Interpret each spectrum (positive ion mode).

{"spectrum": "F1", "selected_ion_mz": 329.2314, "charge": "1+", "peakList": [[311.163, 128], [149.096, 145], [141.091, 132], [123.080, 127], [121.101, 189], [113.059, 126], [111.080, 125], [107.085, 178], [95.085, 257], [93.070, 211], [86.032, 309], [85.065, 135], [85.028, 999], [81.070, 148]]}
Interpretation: Best ion formula, uncertain: C18H33O5+. Estimated probability 0.61. RT 264 s.
Ranked candidates for C18H32O5 [M+H]+: CCCCCC1CCCCCC(O)CC(O)C(O)C=CC(=O)O1 (0.12); CC(C)=CCC(O)C(C)CCCC1(C)COC(CC(=O)O)CO1 (0.06); something else (0.82)
Annotated peaks: m/z 149.096 C10H13O+ loss of C8H20O4; m/z 141.091 C8H13O2+ loss of C10H20O3; m/z 123.080 C8H11O+; m/z 121.101 C9H13+; m/z 113.059 C6H9O2+; m/z 111.080 C7H11O+; m/z 107.085 C8H11+; m/z 95.085 C7H11+; m/z 93.070 C7H9+; m/z 85.065 C5H9O+; m/z 85.028 C4H5O2+; m/z 81.070 C6H9+

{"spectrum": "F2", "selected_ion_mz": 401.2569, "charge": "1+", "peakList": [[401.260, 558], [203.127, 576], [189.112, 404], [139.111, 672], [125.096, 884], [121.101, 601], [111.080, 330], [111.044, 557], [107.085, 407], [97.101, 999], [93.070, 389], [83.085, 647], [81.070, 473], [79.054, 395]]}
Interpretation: Candidate ion formulas, none certain: C20H38N2O4P+, score 0.08. Fragments with one fitting formula: 125.096 C8H13O+, 121.101 C9H13+, 111.080 C7H11O+, 111.044 C6H7O2+, 107.085 C8H11+, 97.101 C7H13+, 93.070 C7H9+, 83.085 C6H11+, 81.070 C6H9+, 79.054 C6H7+. RT 266 s.

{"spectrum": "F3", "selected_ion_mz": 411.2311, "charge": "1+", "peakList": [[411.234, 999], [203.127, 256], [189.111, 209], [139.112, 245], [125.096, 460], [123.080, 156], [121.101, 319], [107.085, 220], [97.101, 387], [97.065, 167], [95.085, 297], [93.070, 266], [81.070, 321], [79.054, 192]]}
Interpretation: Fragments with one fitting formula: 139.112 C9H15O+, 125.096 C8H13O+, 123.080 C8H11O+, 121.101 C9H13+, 107.085 C8H11+, 97.101 C7H13+, 97.065 C6H9O+, 95.085 C7H11+, 93.070 C7H9+, 81.070 C6H9+, 79.054 C6H7+. RT 271 s.

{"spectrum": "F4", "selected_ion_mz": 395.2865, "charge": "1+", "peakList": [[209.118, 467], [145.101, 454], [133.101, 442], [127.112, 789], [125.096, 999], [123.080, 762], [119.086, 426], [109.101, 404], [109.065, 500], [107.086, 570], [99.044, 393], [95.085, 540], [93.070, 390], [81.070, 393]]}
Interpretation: Fragments with one fitting formula: 145.101 C11H13+, 133.101 C10H13+, 127.112 C8H15O+, 125.096 C8H13O+, 123.080 C8H11O+, 119.086 C9H11+, 109.101 C8H13+, 109.065 C7H9O+, 107.086 C8H11+, 99.044 C5H7O2+, 95.085 C7H11+, 93.070 C7H9+, 81.070 C6H9+. RT 252 s.

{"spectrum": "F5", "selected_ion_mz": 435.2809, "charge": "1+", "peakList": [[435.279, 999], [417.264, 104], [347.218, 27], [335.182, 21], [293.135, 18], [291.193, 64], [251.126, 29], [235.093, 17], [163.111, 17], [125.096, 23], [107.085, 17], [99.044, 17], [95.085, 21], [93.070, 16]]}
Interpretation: Fragments with one fitting formula: 163.111 C11H15O+, 125.096 C8H13O+, 107.085 C8H11+, 99.044 C5H7O2+, 95.085 C7H11+, 93.070 C7H9+. RT 250 s.

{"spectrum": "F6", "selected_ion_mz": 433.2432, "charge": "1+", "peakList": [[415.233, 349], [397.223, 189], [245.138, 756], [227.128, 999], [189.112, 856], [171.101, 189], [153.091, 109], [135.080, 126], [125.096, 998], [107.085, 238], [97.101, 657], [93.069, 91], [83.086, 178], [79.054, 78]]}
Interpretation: Likely magnesium adduct ion: MgC18H39N3O5S+. Estimated probability 0.54. RT 258 s.

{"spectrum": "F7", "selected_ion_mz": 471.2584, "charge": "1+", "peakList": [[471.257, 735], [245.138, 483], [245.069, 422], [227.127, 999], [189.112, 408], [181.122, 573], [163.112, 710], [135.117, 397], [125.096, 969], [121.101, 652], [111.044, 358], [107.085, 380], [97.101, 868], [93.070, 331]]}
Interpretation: Likely formula C24H38O9 ([M+H]+, ion C24H39O9+). Estimated probability 0.78. RT 262 s.
Annotated peaks: m/z 471.257 C24H39O9+ (precursor); m/z 245.138 C12H21O5+; m/z 227.127 C12H19O4+; m/z 189.112 C9H17O4+; m/z 181.122 C11H17O2+; m/z 163.112 C11H15O+; m/z 135.117 C10H15+; m/z 125.096 C8H13O+; m/z 121.101 C9H13+; m/z 111.044 C6H7O2+; m/z 107.085 C8H11+; m/z 97.101 C7H13+; m/z 93.070 C7H9+

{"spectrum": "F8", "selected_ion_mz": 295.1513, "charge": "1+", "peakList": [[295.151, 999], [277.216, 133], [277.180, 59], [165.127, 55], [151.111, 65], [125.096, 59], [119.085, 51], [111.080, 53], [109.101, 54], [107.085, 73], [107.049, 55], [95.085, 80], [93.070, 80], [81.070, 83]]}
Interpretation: The ion is C14H24NaO5+. Another ion of the same compound would help confirm this. Estimated probability 0.98. RT 267 s.
Annotated peaks: m/z 295.151 C14H24NaO5+ (precursor); m/z 165.127 C11H17O+ loss of C3H7NaO4; m/z 151.111 C10H15O+ loss of C4H9NaO4; m/z 125.096 C8H13O+ loss of C6H11NaO4; m/z 119.085 C9H11+ loss of C5H13NaO5; m/z 111.080 C7H11O+ loss of C7H13NaO4; m/z 109.101 C8H13+ loss of C6H11NaO5; m/z 107.085 C8H11+ loss of C6H13NaO5; m/z 107.049 C7H7O+ loss of C7H17NaO4; m/z 95.085 C7H11+; m/z 93.070 C7H9+; m/z 81.070 C6H9+

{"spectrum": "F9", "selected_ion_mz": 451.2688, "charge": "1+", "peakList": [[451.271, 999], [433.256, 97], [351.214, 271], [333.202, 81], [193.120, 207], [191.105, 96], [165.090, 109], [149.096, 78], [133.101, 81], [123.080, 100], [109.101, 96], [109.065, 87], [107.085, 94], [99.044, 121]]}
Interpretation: Fragments with one fitting formula: 149.096 C10H13O+, 133.101 C10H13+, 123.080 C8H11O+, 109.101 C8H13+, 109.065 C7H9O+, 107.085 C8H11+, 99.044 C5H7O2+. RT 266 s.

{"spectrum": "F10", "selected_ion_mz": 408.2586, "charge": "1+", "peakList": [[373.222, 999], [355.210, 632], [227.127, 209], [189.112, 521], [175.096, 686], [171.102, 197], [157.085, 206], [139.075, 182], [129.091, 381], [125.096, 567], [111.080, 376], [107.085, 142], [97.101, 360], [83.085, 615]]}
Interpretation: Best ion formula, uncertain: C19H38NO8+. RT 252 s.
Annotated peaks: m/z 373.222 C19H33O7+ loss of H2O + NH3; m/z 355.210 C19H31O6+ loss of 2 H2O + NH3; m/z 189.112 C9H17O4+; m/z 175.096 C8H15O4+; m/z 171.102 C9H15O3+; m/z 157.085 C8H13O3+; m/z 139.075 C8H11O2+; m/z 129.091 C7H13O2+; m/z 125.096 C8H13O+; m/z 111.080 C7H11O+; m/z 107.085 C8H11+; m/z 97.101 C7H13+; m/z 83.085 C6H11+

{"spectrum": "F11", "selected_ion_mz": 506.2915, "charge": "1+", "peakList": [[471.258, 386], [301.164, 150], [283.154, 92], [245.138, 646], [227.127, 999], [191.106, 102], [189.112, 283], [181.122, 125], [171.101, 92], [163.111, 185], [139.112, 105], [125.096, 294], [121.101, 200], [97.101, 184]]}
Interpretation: Candidate ion formulas, none certain: C28H44NO5S+, score 0.24. Fragments with one fitting formula: 171.101 C9H15O3+, 163.111 C11H15O+, 139.112 C9H15O+, 125.096 C8H13O+, 121.101 C9H13+, 97.101 C7H13+. RT 261 s.

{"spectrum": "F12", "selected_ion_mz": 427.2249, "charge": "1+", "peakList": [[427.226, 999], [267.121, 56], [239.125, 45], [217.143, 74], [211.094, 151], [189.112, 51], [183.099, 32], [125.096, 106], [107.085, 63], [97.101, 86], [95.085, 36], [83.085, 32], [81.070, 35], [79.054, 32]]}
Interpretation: Best ion formula, uncertain: C24H36KO4+. A better scan would help confirm this. Estimated probability 0.70. RT 248 s.
Annotated peaks: m/z 427.226 C24H36KO4+ (precursor); m/z 217.143 C11H21O4+; m/z 189.112 C9H17O4+; m/z 125.096 C8H13O+; m/z 107.085 C8H11+; m/z 97.101 C7H13+; m/z 95.085 C7H11+; m/z 83.085 C6H11+; m/z 81.070 C6H9+; m/z 79.054 C6H7+

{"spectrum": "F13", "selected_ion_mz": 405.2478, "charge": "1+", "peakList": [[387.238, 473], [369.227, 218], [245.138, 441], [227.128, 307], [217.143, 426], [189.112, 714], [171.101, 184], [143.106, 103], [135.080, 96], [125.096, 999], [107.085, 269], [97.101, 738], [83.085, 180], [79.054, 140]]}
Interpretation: Best ion formula, uncertain: C20H37O8+. RT 248 s.
Annotated peaks: m/z 387.238 C20H35O7+ loss of H2O; m/z 369.227 C20H33O6+ loss of 2 H2O; m/z 245.138 C12H21O5+ loss of C8H16O3; m/z 227.128 C12H19O4+ loss of C8H18O4; m/z 217.143 C11H21O4+ loss of C9H16O4; m/z 189.112 C9H17O4+; m/z 171.101 C9H15O3+; m/z 143.106 C8H15O2+; m/z 135.080 C9H11O+; m/z 125.096 C8H13O+; m/z 107.085 C8H11+; m/z 97.101 C7H13+; m/z 83.085 C6H11+; m/z 79.054 C6H7+

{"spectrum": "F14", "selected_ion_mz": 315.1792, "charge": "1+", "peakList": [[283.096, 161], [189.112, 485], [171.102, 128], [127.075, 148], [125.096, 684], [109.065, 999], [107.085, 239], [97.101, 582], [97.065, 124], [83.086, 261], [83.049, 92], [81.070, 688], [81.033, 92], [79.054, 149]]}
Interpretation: Likely formula C16H26O6 ([M+H]+, ion C16H27O6+). Estimated probability 0.83. RT 260 s.
Annotated peaks: m/z 189.112 C9H17O4+ loss of C7H10O2; m/z 171.102 C9H15O3+ loss of C7H12O3; m/z 127.075 C7H11O2+ loss of C9H16O4; m/z 125.096 C8H13O+ loss of C8H14O5; m/z 109.065 C7H9O+; m/z 107.085 C8H11+; m/z 97.101 C7H13+; m/z 97.065 C6H9O+; m/z 83.086 C6H11+; m/z 83.049 C5H7O+; m/z 81.070 C6H9+; m/z 81.033 C5H5O+; m/z 79.054 C6H7+

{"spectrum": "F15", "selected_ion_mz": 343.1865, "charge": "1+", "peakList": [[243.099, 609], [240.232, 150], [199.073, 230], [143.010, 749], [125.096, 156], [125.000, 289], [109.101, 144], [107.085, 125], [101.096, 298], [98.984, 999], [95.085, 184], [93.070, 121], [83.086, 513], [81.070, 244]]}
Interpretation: Tentatively bis(2-butoxyethyl) 2-hydroxyethyl phosphate, CCCCOCCOP(=O)(OCCO)OCCOCCCC (C14H31O7P, [M+H]+). Class: Organic phosphoric acids and derivatives. Estimated probability 0.59. RT 268 s.
Ranked candidates for C14H31O7P [M+H]+: bis(2-butoxyethyl) 2-hydroxyethyl phosphate, CCCCOCCOP(=O)(OCCO)OCCOCCCC (0.59); CCCCOCCOCCOP(=O)(O)OCCOCCCC (in silico) (0.05); something else (0.36)
Annotated peaks: m/z 243.099 C8H20O6P+ loss of C6H12O; m/z 199.073 C6H16O5P+ loss of C8H16O2; m/z 143.010 C2H8O5P+; m/z 125.096 C8H13O+; m/z 125.000 C2H6O4P+; m/z 109.101 C8H13+; m/z 107.085 C8H11+; m/z 101.096 C6H13O+; m/z 98.984 H4O4P+; m/z 95.085 C7H11+; m/z 93.070 C7H9+; m/z 83.086 C6H11+; m/z 81.070 C6H9+

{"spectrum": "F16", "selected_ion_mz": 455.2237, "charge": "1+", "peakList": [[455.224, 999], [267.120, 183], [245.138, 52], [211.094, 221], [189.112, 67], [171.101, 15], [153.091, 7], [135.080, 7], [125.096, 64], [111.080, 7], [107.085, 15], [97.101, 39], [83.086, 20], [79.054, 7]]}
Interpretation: Best ion formula, uncertain: C21H36NaO9+. RT 257 s.
Annotated peaks: m/z 455.224 C21H36NaO9+ (precursor); m/z 267.120 C12H20NaO5+ loss of C9H16O4; m/z 245.138 C12H21O5+; m/z 211.094 C9H16NaO4+; m/z 189.112 C9H17O4+; m/z 171.101 C9H15O3+; m/z 125.096 C8H13O+; m/z 107.085 C8H11+; m/z 97.101 C7H13+; m/z 83.086 C6H11+

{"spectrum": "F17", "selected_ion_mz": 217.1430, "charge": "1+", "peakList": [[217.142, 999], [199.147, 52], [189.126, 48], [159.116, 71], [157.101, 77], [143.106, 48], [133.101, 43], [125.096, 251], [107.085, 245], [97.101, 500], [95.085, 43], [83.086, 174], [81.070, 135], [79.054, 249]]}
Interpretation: Tentatively the lipid MG 8:0;O (C11H22O5, [M+H-H2O]+). Estimated probability 0.71. RT 250 s.
Annotated peaks: m/z 217.142 C11H21O4+ (precursor); m/z 143.106 C8H15O2+ loss of C3H6O2; m/z 133.101 C10H13+ loss of CH8O4; m/z 125.096 C8H13O+ loss of C3H8O3; m/z 107.085 C8H11+ loss of C3H10O4; m/z 97.101 C7H13+ loss of C4H8O4; m/z 95.085 C7H11+ loss of C4H10O4; m/z 83.086 C6H11+ loss of C5H10O4; m/z 81.070 C6H9+ loss of C5H12O4; m/z 79.054 C6H7+ loss of C5H14O4

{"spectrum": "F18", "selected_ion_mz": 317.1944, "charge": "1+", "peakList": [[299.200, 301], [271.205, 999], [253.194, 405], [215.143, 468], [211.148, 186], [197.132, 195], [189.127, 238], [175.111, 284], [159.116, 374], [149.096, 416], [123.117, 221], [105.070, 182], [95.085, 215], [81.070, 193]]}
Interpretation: Best ion formula, uncertain: C16H29O6+. A better scan would help confirm this. Estimated probability 0.79. RT 268 s.
Annotated peaks: m/z 215.143 C15H19O+ loss of CH10O5; m/z 197.132 C15H17+ loss of CH12O6; m/z 189.127 C13H17O+ loss of C3H12O5; m/z 159.116 C12H15+ loss of C4H14O6; m/z 149.096 C10H13O+ loss of C6H16O5; m/z 123.117 C9H15+ loss of C7H14O6; m/z 105.070 C8H9+; m/z 95.085 C7H11+; m/z 81.070 C6H9+

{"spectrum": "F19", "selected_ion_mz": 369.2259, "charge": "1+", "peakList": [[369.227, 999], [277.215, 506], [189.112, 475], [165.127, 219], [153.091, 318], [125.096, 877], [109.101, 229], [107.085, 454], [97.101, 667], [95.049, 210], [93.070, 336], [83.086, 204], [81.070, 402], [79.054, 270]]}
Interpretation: Likely formula C20H32O6 ([M+H]+, ion C20H33O6+). Estimated probability 0.75. RT 252 s.
Annotated peaks: m/z 369.227 C20H33O6+ (precursor); m/z 277.215 C18H29O2+ loss of C2H4O4; m/z 189.112 C9H17O4+ loss of C11H16O2; m/z 165.127 C11H17O+; m/z 153.091 C9H13O2+; m/z 125.096 C8H13O+; m/z 109.101 C8H13+; m/z 107.085 C8H11+; m/z 97.101 C7H13+; m/z 95.049 C6H7O+; m/z 93.070 C7H9+; m/z 83.086 C6H11+; m/z 81.070 C6H9+; m/z 79.054 C6H7+

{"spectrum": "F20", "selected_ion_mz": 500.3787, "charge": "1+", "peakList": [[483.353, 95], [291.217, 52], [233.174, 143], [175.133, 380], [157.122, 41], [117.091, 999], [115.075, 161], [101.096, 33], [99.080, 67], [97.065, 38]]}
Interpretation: [M+NH4]+ of C24H50O9, probably PPG (8), CC(O)COC(C)COC(C)COC(C)COC(C)COC(C)COC(C)COC(C)CO. Estimated probability 0.77. RT 261 s.
Ranked candidates for C24H50O9 [M+NH4]+: PPG (8), CC(O)COC(C)COC(C)COC(C)COC(C)COC(C)COC(C)COC(C)CO (0.77); OCCCOCCCOCCCOCCCOCCCOCCCOCCCOCCCO (0.05); CC(O)COC(C)COC(C)COC(C)COCC(C)OCC(C)OCC(C)OCC(C)O (0.04); something else (0.14)
Annotated peaks: m/z 483.353 C24H51O9+ loss of NH3; m/z 233.174 C12H25O4+; m/z 175.133 C9H19O3+; m/z 157.122 C9H17O2+; m/z 117.091 C6H13O2+; m/z 115.075 C6H11O2+; m/z 99.080 C6H11O+

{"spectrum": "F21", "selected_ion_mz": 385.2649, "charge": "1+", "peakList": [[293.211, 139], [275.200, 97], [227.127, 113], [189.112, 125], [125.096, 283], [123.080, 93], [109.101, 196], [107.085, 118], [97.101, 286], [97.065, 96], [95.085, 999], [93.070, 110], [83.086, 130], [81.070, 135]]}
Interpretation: Fragments with one fitting formula: 125.096 C8H13O+, 123.080 C8H11O+, 109.101 C8H13+, 107.085 C8H11+, 97.101 C7H13+, 97.065 C6H9O+, 95.085 C7H11+, 93.070 C7H9+, 83.086 C6H11+, 81.070 C6H9+. RT 255 s.

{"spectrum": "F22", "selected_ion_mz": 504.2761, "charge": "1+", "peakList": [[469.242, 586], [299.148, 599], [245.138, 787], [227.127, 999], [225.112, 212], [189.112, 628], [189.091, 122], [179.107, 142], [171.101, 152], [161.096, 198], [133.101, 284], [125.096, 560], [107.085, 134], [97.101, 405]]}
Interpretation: Candidate ion formulas, none certain: C28H42NO5S+, score 0.24. Fragments with one fitting formula: 133.101 C10H13+, 125.096 C8H13O+, 107.085 C8H11+, 97.101 C7H13+. RT 269 s.

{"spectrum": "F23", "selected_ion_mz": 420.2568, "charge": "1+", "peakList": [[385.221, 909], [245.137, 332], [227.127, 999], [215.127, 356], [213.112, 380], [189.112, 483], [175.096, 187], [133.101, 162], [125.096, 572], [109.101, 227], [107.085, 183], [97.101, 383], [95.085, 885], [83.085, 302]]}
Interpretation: Best ion formula, uncertain: C20H38NO8+. RT 264 s.
Annotated peaks: m/z 385.221 C20H33O7+ loss of H2O + NH3; m/z 245.137 C12H21O5+ loss of C8H17NO3; m/z 227.127 C12H19O4+ loss of C8H19NO4; m/z 215.127 C11H19O4+; m/z 213.112 C11H17O4+; m/z 189.112 C9H17O4+; m/z 175.096 C8H15O4+; m/z 133.101 C10H13+; m/z 125.096 C8H13O+; m/z 109.101 C8H13+; m/z 107.085 C8H11+; m/z 97.101 C7H13+; m/z 95.085 C7H11+; m/z 83.085 C6H11+

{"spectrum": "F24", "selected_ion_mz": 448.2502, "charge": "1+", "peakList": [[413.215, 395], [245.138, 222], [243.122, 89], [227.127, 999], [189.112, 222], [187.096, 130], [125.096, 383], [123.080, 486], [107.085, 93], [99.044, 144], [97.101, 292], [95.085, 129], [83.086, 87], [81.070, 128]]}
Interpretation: Candidate ion formulas, none certain: C25H38NO4S+, score 0.32. Fragments with one fitting formula: 125.096 C8H13O+, 107.085 C8H11+, 99.044 C5H7O2+, 97.101 C7H13+, 95.085 C7H11+, 83.086 C6H11+, 81.070 C6H9+. RT 249 s.

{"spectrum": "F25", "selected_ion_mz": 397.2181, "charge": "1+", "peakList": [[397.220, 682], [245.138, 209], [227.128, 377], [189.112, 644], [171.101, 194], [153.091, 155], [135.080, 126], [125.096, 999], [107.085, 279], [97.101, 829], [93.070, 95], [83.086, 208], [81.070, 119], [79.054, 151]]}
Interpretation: Best ion formula, uncertain: C19H34NaO7+. Another ion of the same compound would help confirm this. Estimated probability 0.65. RT 259 s.
Annotated peaks: m/z 397.220 C19H34NaO7+ (precursor); m/z 245.138 C12H21O5+ loss of C7H13NaO2; m/z 227.128 C12H19O4+ loss of C7H15NaO3; m/z 189.112 C9H17O4+; m/z 171.101 C9H15O3+; m/z 153.091 C9H13O2+; m/z 135.080 C9H11O+; m/z 125.096 C8H13O+; m/z 107.085 C8H11+; m/z 97.101 C7H13+; m/z 93.070 C7H9+; m/z 83.086 C6H11+; m/z 81.070 C6H9+; m/z 79.054 C6H7+

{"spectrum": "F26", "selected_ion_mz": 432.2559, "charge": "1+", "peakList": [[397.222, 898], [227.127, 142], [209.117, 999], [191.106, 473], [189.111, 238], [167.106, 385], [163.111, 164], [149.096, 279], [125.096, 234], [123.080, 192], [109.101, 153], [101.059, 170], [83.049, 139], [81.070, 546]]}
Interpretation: Fragments with one fitting formula: 149.096 C10H13O+, 125.096 C8H13O+, 109.101 C8H13+, 101.059 C5H9O2+, 83.049 C5H7O+, 81.070 C6H9+. RT 252 s.

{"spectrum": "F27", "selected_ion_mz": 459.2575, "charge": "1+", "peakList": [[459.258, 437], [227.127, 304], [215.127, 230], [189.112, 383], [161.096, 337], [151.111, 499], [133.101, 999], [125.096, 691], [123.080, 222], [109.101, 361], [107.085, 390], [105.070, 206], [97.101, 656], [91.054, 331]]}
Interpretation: Best ion formula, uncertain: C23H39O9+. Estimated probability 0.83. RT 251 s.
Annotated peaks: m/z 459.258 C23H39O9+ (precursor); m/z 227.127 C12H19O4+; m/z 215.127 C11H19O4+; m/z 189.112 C9H17O4+; m/z 161.096 C11H13O+; m/z 151.111 C10H15O+; m/z 133.101 C10H13+; m/z 125.096 C8H13O+; m/z 123.080 C8H11O+; m/z 109.101 C8H13+; m/z 107.085 C8H11+; m/z 105.070 C8H9+; m/z 97.101 C7H13+; m/z 91.054 C7H7+

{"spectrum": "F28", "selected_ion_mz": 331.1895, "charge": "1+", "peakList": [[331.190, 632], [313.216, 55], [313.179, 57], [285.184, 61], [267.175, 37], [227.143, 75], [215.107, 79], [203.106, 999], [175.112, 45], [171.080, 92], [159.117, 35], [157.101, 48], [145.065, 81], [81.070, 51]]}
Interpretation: [M+H]+ of C20H26O4; a weak lead is 15-Hydroxy-7-oxodehydroabietic acid, CC(C)(O)c1ccc2c(c1)C(=O)CC1C(C)(C(=O)O)CCCC21C or something close to it. Estimated probability 0.57. RT 260 s.
Ranked candidates for C20H26O4 [M+H]+: 15-Hydroxy-7-oxodehydroabietic acid, CC(C)(O)c1ccc2c(c1)C(=O)CC1C(C)(C(=O)O)CCCC21C (0.40); something else (0.60)
Annotated peaks: m/z 331.190 C20H27O4+ (precursor); m/z 313.179 C20H25O3+ loss of H2O; m/z 285.184 C19H25O2+ loss of CH2O2; m/z 227.143 C16H19O+ loss of C4H8O3; m/z 215.107 C14H15O2+ loss of C6H12O2; m/z 203.106 C13H15O2+ loss of C7H12O2; m/z 175.112 C12H15O+ loss of C8H12O3; m/z 171.080 C12H11O+ loss of C8H16O3; m/z 157.101 C12H13+ loss of C8H14O4; m/z 145.065 C10H9O+ loss of C10H18O3; m/z 81.070 C6H9+

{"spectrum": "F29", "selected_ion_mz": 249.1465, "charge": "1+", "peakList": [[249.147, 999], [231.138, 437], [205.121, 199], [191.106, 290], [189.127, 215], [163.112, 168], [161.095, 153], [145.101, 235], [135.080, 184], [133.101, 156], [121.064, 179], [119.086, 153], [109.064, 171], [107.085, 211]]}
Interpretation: The ion is C13H22NaO3+. Another ion of the same compound would help confirm this. Estimated probability 0.95. RT 270 s.
Annotated peaks: m/z 249.147 C13H22NaO3+ (precursor); m/z 189.127 C13H17O+ loss of H5NaO2; m/z 163.112 C11H15O+ loss of C2H7NaO2; m/z 161.095 C11H13O+ loss of C2H9NaO2; m/z 145.101 C11H13+ loss of C2H9NaO3; m/z 135.080 C9H11O+ loss of C4H11NaO2; m/z 133.101 C10H13+ loss of C3H9NaO3; m/z 121.064 C8H9O+ loss of C5H13NaO2; m/z 119.086 C9H11+ loss of C4H11NaO3; m/z 109.064 C7H9O+ loss of C6H13NaO2; m/z 107.085 C8H11+ loss of C5H11NaO3

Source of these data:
Study organism: Homo sapiens
Acquired on: Q Exactive
Extract: ethanol
Material: surface swab
Setting: house
Project: Homechem LCMS data
Repository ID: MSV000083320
